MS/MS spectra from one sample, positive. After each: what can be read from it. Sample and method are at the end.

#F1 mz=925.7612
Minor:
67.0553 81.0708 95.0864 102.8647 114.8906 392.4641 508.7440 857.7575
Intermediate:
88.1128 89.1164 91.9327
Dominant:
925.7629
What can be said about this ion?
Best ion formula, uncertain: C57H106KO6+. Another ion of the same compound would help confirm this. Retention 17.0 min.

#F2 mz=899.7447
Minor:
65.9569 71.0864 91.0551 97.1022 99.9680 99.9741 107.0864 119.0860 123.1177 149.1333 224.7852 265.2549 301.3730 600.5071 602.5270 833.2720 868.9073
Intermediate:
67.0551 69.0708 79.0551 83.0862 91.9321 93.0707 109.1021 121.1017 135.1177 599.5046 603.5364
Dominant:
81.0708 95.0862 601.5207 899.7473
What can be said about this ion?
Best ion formula, uncertain: C55H104KO6+. Retention 17.0 min.
Annotated peaks: 67.0551 C5H7+ | 69.0708 C5H9+ | 71.0864 C5H11+ | 79.0551 C6H7+ | 81.0708 C6H9+ | 83.0862 C6H11+ | 91.0551 C7H7+ | 93.0707 C7H9+ | 95.0862 C7H11+ | 97.1022 C7H13+ | 107.0864 C8H11+ | 109.1021 C8H13+ | 119.0860 C9H11+ | 121.1017 C9H13+ | 123.1177 C9H15+ | 135.1177 C10H15+ | 149.1333 C11H17+ | 265.2549 C18H33O+ | 601.5207 C39H69O4+ | 603.5364 C39H71O4+ | 899.7473 precursor

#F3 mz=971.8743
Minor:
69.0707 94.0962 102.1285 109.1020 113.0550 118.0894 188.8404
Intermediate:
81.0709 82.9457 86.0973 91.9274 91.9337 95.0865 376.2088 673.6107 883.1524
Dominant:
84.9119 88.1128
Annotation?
Best ion formula, uncertain: C61H115N2O6+. Another ion of the same compound would help confirm this. Much of the strong signal is not assigned to this ion. Retention 17.0 min.

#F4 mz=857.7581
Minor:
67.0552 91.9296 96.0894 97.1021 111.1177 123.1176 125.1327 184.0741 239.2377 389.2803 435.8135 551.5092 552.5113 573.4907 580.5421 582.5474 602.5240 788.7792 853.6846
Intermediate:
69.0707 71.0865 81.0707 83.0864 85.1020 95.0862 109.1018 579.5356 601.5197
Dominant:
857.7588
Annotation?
Best ion formula, uncertain: C53H102NaO6+. Retention 17.0 min.
Annotated peaks: 67.0552 C5H7+ | 69.0707 C5H9+ | 71.0865 C5H11+ | 81.0707 C6H9+ | 83.0864 C6H11+ | 85.1020 C6H13+ | 95.0862 C7H11+ | 97.1021 C7H13+ | 109.1018 C8H13+ | 111.1177 C8H15+ | 123.1176 C9H15+ | 125.1327 C9H17+ | 239.2377 C16H31O+ | 551.5092 C35H67O4+ | 573.4907 C35H66NaO4+ | 601.5197 C37H70NaO4+ | 857.7588 precursor

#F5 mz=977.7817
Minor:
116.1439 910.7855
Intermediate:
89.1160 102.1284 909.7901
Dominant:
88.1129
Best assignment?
Best ion formula, uncertain: C60H106NaO8+. Another ion of the same compound would help confirm this. Much of the strong signal is not assigned to this ion. Retention 17.1 min.

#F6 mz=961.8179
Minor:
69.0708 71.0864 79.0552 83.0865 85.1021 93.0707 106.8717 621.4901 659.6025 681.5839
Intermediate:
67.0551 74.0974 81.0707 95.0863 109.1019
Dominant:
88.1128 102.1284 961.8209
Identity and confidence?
Composition C61H110NaO6+; not identified further. Much of the strong signal is not assigned to this ion. Retention 17.1 min.

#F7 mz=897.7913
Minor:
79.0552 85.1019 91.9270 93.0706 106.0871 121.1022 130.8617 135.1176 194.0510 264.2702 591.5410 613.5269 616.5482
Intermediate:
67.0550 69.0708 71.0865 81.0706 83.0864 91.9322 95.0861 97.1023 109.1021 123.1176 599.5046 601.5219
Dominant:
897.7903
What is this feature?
Best ion formula, uncertain: C56H106NaO6+. Estimated probability 0.57. Retention 17.1 min.
Annotated peaks: 67.0550 C5H7+ | 69.0708 C5H9+ | 71.0865 C5H11+ | 79.0552 C6H7+ | 81.0706 C6H9+ | 83.0864 C6H11+ | 85.1019 C6H13+ | 93.0706 C7H9+ | 95.0861 C7H11+ | 97.1023 C7H13+ | 109.1021 C8H13+ | 121.1022 C9H13+ | 123.1176 C9H15+ | 135.1176 C10H15+ | 591.5410 C38H71O4+ | 599.5046 C37H68NaO4+ | 897.7903 precursor

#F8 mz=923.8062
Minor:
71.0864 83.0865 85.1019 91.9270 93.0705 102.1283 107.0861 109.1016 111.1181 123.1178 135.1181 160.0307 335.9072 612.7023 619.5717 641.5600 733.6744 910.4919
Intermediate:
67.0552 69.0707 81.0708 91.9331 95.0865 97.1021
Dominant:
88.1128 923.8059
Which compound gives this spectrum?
Best ion formula, uncertain: C58H108NaO6+. A better scan would help confirm this. Retention 17.2 min.

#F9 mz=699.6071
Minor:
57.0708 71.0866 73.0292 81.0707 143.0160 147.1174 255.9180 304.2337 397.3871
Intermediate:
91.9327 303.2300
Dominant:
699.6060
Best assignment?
Best ion formula, uncertain: C47H80NaO2+. Class: Steroids and steroid derivatives. A better scan would help confirm this. Estimated probability 0.89. Retention 17.2 min.
Annotated peaks: 57.0708 C4H9+ | 71.0866 C5H11+ | 73.0292 C3H5O2+ | 81.0707 C6H9+ | 147.1174 C11H15+ | 303.2300 C18H32NaO2+ | 397.3871 C29H49+ | 699.6060 precursor

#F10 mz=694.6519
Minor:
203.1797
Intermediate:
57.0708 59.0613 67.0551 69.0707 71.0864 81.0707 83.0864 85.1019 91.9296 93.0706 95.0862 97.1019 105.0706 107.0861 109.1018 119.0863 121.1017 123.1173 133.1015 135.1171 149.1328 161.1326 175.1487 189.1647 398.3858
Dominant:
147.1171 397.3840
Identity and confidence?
Tentatively SE 29:1/18:2, CCCCCC=CCC=CCCCCCCCC(=O)OC1CCC2(C)C(=CCC3C2CCC2(C)C(C(C)CCC(CC)C(C)C)CCC32)C1 or a related isomer (C47H80O2, [M+NH4]+). Estimated probability 0.52. Retention 17.2 min.
Structure candidates for C47H80O2 [M+NH4]+, most likely first: 0.52 SE 29:1/18:2, CCCCCC=CCC=CCCCCCCCC(=O)OC1CCC2(C)C(=CCC3C2CCC2(C)C(C(C)CCC(CC)C(C)C)CCC32)C1 | 0.48 something else
Annotated peaks: 57.0708 C4H9+ | 67.0551 C5H7+ | 69.0707 C5H9+ | 71.0864 C5H11+ | 81.0707 C6H9+ | 83.0864 C6H11+ | 85.1019 C6H13+ | 93.0706 C7H9+ | 95.0862 C7H11+ | 97.1019 C7H13+ | 105.0706 C8H9+ | 107.0861 C8H11+ | 109.1018 C8H13+ | 119.0863 C9H11+ | 121.1017 C9H13+ | 123.1173 C9H15+ | 133.1015 C10H13+ | 135.1171 C10H15+ | 147.1171 C11H15+ | 149.1328 C11H17+ | 161.1326 C12H17+ | 175.1487 C13H19+ | 189.1647 C14H21+ | 397.3840 C29H49+

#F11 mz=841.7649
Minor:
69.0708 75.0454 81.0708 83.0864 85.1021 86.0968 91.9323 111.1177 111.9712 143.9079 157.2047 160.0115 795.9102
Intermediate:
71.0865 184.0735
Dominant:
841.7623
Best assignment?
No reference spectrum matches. No formula scored well. Small ions: 111.1177 C8H15+, 86.0968 C5H12N+, 85.1021 C6H13+, 83.0864 C6H11+, 81.0708 C6H9+, 75.0454 C3H7O2+, 71.0865 C5H11+, 69.0708 C5H9+. Retention 17.2 min.

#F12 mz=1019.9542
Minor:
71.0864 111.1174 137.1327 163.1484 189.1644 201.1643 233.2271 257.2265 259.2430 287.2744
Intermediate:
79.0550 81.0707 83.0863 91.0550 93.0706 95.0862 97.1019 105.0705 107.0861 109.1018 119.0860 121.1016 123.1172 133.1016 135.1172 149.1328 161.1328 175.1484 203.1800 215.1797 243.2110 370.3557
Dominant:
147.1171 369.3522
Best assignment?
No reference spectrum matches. No formula scored well. Small ions: 133.1016 C10H13+, 123.1172 C9H15+, 121.1016 C9H13+, 119.0860 C9H11+, 109.1018 C8H13+, 107.0861 C8H11+, 105.0705 C8H9+, 97.1019 C7H13+, 95.0862 C7H11+, 93.0706 C7H9+, 91.0550 C7H7+, 83.0863 C6H11+, 81.0707 C6H9+, 79.0550 C6H7+. Retention 17.2 min.

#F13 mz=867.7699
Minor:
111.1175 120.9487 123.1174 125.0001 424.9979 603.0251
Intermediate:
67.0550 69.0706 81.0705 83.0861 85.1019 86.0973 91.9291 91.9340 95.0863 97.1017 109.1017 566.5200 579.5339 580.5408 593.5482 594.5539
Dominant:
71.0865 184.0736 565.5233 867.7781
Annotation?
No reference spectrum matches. No formula scored well. Small ions: 123.1174 C9H15+, 111.1175 C8H15+, 109.1017 C8H13+, 97.1017 C7H13+, 95.0863 C7H11+, 86.0973 C5H12N+, 85.1019 C6H13+, 83.0861 C6H11+, 81.0705 C6H9+, 71.0865 C5H11+, 69.0706 C5H9+, 67.0550 C5H7+. Retention 17.2 min.

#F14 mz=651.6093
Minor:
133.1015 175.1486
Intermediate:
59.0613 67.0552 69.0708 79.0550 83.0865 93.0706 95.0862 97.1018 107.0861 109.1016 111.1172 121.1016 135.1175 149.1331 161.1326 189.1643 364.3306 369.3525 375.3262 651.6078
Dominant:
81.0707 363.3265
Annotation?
Tentatively the lipid CE 18:1 (C45H78O2, [M+H]+). Estimated probability 0.59. Retention 17.2 min.
Annotated peaks: 67.0552 C5H7+ | 69.0708 C5H9+ | 79.0550 C6H7+ | 81.0707 C6H9+ | 83.0865 C6H11+ | 93.0706 C7H9+ | 95.0862 C7H11+ | 97.1018 C7H13+ | 107.0861 C8H11+ | 109.1016 C8H13+ | 111.1172 C8H15+ | 121.1016 C9H13+ | 135.1175 C10H15+ | 149.1331 C11H17+ | 161.1326 C12H17+ | 189.1643 C14H21+ | 363.3265 C24H43O2+ | 369.3525 C27H45+ | 375.3262 C25H43O2+ | 651.6078 precursor

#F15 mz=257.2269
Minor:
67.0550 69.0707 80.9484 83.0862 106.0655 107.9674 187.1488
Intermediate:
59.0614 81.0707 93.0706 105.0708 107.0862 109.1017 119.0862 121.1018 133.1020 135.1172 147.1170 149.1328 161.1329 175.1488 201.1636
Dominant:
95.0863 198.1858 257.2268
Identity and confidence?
Composition C19H29+; not identified further. Estimated probability 0.97. Retention 17.3 min.
Structure candidates, most likely first: 0.21 CC12C=CCC1C1CC=C3CCCCC3(C)C1CC2 as [M+H]+ | 0.07 Androstenol, CC12C=CCC1C1CCC3CC(O)CCC3(C)C1CC2 as [M+H-H2O]+ | 0.06 Androstane-3,17-diol, CC12CCC3C(CCC4CC(O)CCC43C)C1CCC2O as [M+H-2H2O]+ | 0.04 CC12CCCC=C1CCC1C2CCC2(C)C(O)CCC12 as [M+H-H2O]+ | 0.62 something else
Annotated peaks: 67.0550 C5H7+ | 69.0707 C5H9+ | 81.0707 C6H9+ | 83.0862 C6H11+ | 93.0706 C7H9+ | 95.0863 C7H11+ | 105.0708 C8H9+ | 107.0862 C8H11+ | 109.1017 C8H13+ | 119.0862 C9H11+ | 121.1018 C9H13+ | 133.1020 C10H13+ | 135.1172 C10H15+ | 147.1170 C11H15+ | 149.1328 C11H17+ | 161.1329 C12H17+ | 175.1488 C13H19+ | 187.1488 C14H19+ | 201.1636 C15H21+ | 257.2268 precursor

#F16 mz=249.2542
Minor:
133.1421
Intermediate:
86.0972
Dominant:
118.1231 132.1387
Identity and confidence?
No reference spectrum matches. No formula scored well. Small ions: 132.1387 C7H18NO+, 118.1231 C6H16NO+. Retention 17.3 min.

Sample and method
Species: Homo sapiens
Acquired on: Q-Exactive
Preparation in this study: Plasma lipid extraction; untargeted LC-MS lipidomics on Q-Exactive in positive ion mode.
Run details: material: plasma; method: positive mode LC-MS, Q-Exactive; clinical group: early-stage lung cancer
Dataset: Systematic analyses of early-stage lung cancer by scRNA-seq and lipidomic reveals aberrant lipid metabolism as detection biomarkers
